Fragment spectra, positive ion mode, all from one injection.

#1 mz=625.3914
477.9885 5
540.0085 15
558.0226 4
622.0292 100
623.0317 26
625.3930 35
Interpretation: Composition C32H58NaO10+; not identified further. Another ion of the same compound would help confirm this. Much of the strong signal is not assigned to this ion. Elutes at 11.0 min.

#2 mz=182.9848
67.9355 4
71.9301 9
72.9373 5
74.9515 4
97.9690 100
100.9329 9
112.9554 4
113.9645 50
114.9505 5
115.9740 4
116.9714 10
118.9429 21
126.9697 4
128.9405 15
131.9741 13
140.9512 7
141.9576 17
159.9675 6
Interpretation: Reads as inorganic or metal-containing ion. (p = 0.80). Elutes at 12.4 min.

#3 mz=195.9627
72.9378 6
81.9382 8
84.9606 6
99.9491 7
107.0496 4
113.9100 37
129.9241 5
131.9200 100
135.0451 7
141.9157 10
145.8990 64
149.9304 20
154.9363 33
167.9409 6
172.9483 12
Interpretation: Reads as inorganic or metal-containing ion. (p = 0.80). Elutes at 12.3 min.

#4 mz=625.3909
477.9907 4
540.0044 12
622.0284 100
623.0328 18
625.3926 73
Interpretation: Tentative composition C32H58NaO10+. Another ion of the same compound would help confirm this. Much of the strong signal is not assigned to this ion. Elutes at 11.6 min.

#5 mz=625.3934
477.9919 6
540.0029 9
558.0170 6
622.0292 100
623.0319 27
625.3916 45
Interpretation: Tentative composition C32H58NaO10+. Another ion of the same compound would help confirm this. Much of the strong signal is not assigned to this ion. Elutes at 11.3 min.

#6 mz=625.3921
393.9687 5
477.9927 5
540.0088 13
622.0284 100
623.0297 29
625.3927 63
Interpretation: Composition C32H58NaO10+; not identified further. Another ion of the same compound would help confirm this. Much of the strong signal is not assigned to this ion. Elutes at 11.5 min.

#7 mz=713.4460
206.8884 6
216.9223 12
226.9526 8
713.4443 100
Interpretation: Tentative composition C36H66NaO12+. Another ion of the same compound would help confirm this. Elutes at 10.5 min.

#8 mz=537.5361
281.2955 17 C18H37N2+
282.2793 100 C18H36NO+
283.2832 19
299.3053 20 C18H39N2O+
300.3107 6
Interpretation: [M+H]+ of C34H68N2O2; a weak lead is N-[2-(hexadecanoylamino)ethyl]hexadecanamide, CCCCCCCCCCCCCCCC(=O)NCCNC(=O)CCCCCCCCCCCCCCC or something close to it. (p = 0.68). Elutes at 11.3 min.
Structure candidates for C34H68N2O2 [M+H]+, most likely first: N-[2-(hexadecanoylamino)ethyl]hexadecanamide, CCCCCCCCCCCCCCCC(=O)NCCNC(=O)CCCCCCCCCCCCCCC, p=0.68; something else, p=0.32

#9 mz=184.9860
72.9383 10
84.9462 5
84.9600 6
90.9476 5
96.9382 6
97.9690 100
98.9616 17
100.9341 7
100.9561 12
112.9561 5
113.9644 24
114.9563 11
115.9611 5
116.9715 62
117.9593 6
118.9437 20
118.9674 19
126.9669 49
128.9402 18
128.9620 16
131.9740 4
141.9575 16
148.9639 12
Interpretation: Reads as inorganic or metal-containing ion. (p = 0.80). Elutes at 12.2 min.

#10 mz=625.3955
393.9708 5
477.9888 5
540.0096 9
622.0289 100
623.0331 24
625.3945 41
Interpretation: Tentative composition C34H57O10+. This spectrum alone may not be enough to confirm it. Much of the strong signal is not assigned to this ion. Elutes at 12.0 min.

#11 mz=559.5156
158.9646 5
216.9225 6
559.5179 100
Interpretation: Reads as inorganic or metal-containing ion. A better scan would help confirm this. (p = 0.73). Elutes at 11.8 min.

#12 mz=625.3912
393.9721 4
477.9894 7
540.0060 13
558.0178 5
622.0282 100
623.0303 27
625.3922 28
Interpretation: Composition C32H58NaO10+; not identified further. Another ion of the same compound would help confirm this. Much of the strong signal is not assigned to this ion. Elutes at 10.8 min.

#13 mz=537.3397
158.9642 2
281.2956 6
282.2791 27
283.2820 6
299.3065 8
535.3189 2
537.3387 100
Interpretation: Composition C28H50NaO8+; not identified further. Another ion of the same compound would help confirm this. Elutes at 11.5 min.

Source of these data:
Sample origin: Homo sapiens
MS platform: maXis
Study design: Fecal samples from people with HIV who use opioids and methamphetamine were profiled by untargeted metabolomics. Each sample was run with and without a buffer, alongside blanks and standard mixes. The design mainly compares the two preparations.
Preparation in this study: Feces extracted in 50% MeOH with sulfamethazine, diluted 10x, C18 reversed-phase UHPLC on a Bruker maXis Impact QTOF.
Run details: clinical group: HIV infection with opioid and methamphetamine addiction; treatment: with buffer; extract: 50% methanol; method: C18 RP-UHPLC, Bruker maXis Impact; material: feces
Project: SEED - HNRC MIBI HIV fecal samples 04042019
Tags: CMI, SEED, HIV, fecal, Human
Accession: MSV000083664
